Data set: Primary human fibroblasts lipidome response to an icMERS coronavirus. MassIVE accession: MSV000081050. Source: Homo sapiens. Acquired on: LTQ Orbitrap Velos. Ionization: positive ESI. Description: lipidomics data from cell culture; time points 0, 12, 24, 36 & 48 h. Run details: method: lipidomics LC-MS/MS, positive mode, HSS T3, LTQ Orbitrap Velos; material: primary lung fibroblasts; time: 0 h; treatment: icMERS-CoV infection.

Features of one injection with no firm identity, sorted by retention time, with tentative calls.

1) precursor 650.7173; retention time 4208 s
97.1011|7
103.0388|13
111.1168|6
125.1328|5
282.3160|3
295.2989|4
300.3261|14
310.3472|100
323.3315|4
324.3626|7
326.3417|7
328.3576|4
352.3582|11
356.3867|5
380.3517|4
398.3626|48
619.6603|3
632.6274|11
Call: Reads as inorganic or metal-containing ion. This scan alone may not settle the call.

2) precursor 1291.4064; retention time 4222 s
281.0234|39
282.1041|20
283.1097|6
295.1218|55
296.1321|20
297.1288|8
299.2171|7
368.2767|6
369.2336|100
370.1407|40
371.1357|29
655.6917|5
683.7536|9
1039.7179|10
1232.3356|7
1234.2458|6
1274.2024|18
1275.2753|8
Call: Reads as siloxane background ion. This scan alone may not settle the call.

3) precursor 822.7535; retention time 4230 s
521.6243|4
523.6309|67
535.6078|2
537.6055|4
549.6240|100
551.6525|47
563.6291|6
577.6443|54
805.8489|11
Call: Tentative composition C51H100NO6+.

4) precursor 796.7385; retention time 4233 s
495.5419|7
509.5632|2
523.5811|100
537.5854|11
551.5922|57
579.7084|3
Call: Tentative composition C49H98NO6+.
Peaks:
- 523.5811: C36H75O+

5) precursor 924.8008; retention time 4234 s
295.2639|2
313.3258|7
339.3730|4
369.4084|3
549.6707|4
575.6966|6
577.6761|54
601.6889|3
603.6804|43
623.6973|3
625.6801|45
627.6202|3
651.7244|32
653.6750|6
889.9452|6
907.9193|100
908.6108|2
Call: Tentative composition C59H106NO6+.

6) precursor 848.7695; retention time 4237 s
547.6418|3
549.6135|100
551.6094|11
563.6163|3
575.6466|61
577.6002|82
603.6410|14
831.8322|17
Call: Composition C53H102NO6+; not identified further. This scan alone may not settle the call.

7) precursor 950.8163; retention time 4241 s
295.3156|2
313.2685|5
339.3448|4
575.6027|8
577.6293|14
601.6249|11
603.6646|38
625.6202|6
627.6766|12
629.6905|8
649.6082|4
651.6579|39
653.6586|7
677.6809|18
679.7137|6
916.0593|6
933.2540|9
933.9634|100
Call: Tentative composition C61H108NO6+.

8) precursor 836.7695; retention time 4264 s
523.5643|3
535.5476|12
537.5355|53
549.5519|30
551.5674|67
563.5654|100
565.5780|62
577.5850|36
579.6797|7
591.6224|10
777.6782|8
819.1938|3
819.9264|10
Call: Composition C52H102NO6+; not identified further. This scan alone may not settle the call.

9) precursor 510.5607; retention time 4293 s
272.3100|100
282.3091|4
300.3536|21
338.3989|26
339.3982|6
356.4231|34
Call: Composition C34H72NO+; not identified further. This scan alone may not settle the call. Much of the strong signal is not assigned to this ion.

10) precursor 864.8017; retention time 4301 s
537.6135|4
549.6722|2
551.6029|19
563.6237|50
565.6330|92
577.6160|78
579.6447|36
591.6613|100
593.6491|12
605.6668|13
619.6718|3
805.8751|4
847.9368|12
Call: Tentative composition C54H106NO6+. This scan alone may not settle the call.

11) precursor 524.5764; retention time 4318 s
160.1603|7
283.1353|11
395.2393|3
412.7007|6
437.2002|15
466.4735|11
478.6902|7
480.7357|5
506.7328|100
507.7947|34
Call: Composition C35H74NO+; not identified further. This scan alone may not settle the call.

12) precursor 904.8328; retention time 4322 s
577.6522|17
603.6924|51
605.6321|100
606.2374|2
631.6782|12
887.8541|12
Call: Tentative composition C57H110NO6+.

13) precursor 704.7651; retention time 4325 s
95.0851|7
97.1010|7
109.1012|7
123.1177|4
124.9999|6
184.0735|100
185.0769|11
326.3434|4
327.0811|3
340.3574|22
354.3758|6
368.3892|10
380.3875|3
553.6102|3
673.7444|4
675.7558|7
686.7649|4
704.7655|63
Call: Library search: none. Formula: undetermined. Fragments with one fitting formula: 109.1012 C8H13+, 97.1010 C7H13+, 95.0851 C7H11+.

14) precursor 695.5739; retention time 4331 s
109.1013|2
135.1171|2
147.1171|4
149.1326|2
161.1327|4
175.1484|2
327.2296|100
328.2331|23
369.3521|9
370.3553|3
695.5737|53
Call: Probably CE 20:4, C47H76O2, as [M+Na]+.
Peaks:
- 147.1171: C11H15+
- 161.1327: C12H17+
- 327.2296: C20H32NaO2+
- 369.3521: C27H45+
- 695.5737: C47H76NaO2+ precursor

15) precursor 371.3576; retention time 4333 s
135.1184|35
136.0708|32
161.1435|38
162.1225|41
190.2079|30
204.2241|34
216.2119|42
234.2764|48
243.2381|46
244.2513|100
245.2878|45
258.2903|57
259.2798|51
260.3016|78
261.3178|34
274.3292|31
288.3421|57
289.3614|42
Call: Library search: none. Formula: undetermined.

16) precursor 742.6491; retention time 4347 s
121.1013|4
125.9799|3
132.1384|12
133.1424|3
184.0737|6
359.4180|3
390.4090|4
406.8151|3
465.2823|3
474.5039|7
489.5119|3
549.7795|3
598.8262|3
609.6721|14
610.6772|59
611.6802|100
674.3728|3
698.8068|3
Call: Tentative composition C51H84NO2+. This scan alone may not settle the call.

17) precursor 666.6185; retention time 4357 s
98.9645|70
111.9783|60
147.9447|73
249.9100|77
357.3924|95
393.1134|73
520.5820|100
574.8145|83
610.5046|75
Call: Tentative composition C45H80NO2+. This scan alone may not settle the call.

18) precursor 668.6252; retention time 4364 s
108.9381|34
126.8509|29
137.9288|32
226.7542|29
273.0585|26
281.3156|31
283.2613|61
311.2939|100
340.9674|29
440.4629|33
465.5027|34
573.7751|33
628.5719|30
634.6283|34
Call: Tentative composition C45H80NO2+. The selected precursor is its M+2 isotope peak.

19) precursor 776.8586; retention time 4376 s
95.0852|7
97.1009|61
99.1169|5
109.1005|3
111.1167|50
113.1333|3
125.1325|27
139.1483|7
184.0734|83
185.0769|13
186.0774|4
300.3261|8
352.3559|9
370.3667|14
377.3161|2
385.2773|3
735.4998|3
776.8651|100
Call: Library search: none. Formula: undetermined. Fragments with one fitting formula: 139.1483 C10H19+, 125.1325 C9H17+, 111.1167 C8H15+, 99.1169 C7H15+, 97.1009 C7H13+, 95.0852 C7H11+.

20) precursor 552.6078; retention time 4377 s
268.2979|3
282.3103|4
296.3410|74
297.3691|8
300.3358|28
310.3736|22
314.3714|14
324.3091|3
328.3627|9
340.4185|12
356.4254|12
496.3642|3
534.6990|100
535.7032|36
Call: Reads as inorganic or metal-containing ion.

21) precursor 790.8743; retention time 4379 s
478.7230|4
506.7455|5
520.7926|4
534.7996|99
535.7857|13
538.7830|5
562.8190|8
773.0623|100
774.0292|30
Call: Tentative composition C54H112NO+. This scan alone may not settle the call.

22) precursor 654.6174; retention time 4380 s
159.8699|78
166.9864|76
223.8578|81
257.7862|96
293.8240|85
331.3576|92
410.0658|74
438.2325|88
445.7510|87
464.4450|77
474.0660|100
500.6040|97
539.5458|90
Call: Reads as inorganic or metal-containing ion.

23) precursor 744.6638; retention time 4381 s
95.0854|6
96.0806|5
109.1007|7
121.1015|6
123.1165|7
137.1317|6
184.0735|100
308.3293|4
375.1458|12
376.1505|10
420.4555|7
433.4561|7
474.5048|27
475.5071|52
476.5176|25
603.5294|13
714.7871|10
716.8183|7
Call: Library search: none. Formula: undetermined. Fragments with one fitting formula: 137.1317 C10H17+, 123.1165 C9H15+, 121.1015 C9H13+, 109.1007 C8H13+, 95.0854 C7H11+.

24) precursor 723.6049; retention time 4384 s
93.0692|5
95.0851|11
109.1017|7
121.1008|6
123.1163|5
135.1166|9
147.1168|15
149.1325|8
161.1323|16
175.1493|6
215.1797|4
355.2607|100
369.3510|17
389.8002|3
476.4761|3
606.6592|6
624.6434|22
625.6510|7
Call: A weak lead: CE 22:4, C49H80O2, [M+Na]+.
Peaks:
- 93.0692: C7H9+
- 95.0851: C7H11+
- 109.1017: C8H13+
- 121.1008: C9H13+
- 123.1163: C9H15+
- 135.1166: C10H15+
- 147.1168: C11H15+
- 149.1325: C11H17+
- 161.1323: C12H17+
- 215.1797: C16H23+
- 355.2607: C22H36NaO2+

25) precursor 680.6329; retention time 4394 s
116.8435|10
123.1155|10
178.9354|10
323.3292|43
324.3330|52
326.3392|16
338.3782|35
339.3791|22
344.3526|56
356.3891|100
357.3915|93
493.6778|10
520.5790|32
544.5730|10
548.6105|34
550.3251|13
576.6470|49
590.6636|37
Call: Tentative composition C46H82NO2+. This scan alone may not settle the call.
Peaks:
- 323.3292: C22H43O+
- 338.3782: C23H48N+
- 344.3526: C21H46NO2+
- 356.3891: C23H50NO+
- 520.5790: C36H74N+ loss of C10H8O2
- 548.6105: C38H78N+ loss of C8H4O2
